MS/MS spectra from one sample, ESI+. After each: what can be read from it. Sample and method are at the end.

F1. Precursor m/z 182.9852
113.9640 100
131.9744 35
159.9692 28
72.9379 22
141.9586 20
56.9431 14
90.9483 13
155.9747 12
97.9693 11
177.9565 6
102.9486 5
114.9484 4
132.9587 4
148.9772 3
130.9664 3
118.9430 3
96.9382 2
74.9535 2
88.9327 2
Reads as inorganic or metal-containing ion. Estimated probability 0.80. It comes off at 11 s.

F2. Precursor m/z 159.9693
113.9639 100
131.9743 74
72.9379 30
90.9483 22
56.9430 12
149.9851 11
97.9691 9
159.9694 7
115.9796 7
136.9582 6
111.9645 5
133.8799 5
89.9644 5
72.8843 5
Reads as inorganic or metal-containing ion. Estimated probability 0.80. It comes off at 11 s.

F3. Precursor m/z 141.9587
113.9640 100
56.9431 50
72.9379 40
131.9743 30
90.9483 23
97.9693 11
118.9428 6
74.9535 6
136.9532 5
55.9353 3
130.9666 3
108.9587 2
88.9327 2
Reads as inorganic or metal-containing ion. Estimated probability 0.80. It comes off at 13 s.

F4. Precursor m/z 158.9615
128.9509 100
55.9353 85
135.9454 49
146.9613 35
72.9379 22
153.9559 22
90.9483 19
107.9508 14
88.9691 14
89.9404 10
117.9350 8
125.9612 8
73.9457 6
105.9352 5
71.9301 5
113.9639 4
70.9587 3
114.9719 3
Reads as inorganic or metal-containing ion. Estimated probability 0.80. It comes off at 13 s.

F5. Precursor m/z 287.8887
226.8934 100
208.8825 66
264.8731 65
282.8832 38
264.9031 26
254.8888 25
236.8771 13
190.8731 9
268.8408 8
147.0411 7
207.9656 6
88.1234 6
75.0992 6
Reads as inorganic or metal-containing ion. Estimated probability 0.80. It comes off at 14 s.

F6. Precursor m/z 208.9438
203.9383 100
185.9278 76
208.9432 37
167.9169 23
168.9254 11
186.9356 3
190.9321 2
Reads as inorganic or metal-containing ion. Estimated probability 0.80. It comes off at 14 s.

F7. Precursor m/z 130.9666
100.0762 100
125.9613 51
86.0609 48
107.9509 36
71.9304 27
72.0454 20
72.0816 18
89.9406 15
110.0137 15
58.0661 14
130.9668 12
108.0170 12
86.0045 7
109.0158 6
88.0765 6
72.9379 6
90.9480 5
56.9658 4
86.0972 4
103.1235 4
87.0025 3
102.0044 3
Reads as inorganic or metal-containing ion. This scan alone may not settle the call. Estimated probability 0.78. It comes off at 14 s.

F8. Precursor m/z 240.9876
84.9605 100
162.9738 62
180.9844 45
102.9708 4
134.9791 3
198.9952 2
Reads as inorganic or metal-containing ion. Estimated probability 0.80. It comes off at 15 s.

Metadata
Source: Baliospermum solanifolium
Instrument: Q Exactive
Run details: extract: ethyl acetate (100%); method: Q Exactive, reverse phase C18, ESI positive; material: leaves
Dataset: sdiv ecometabolomics toydataset
Repository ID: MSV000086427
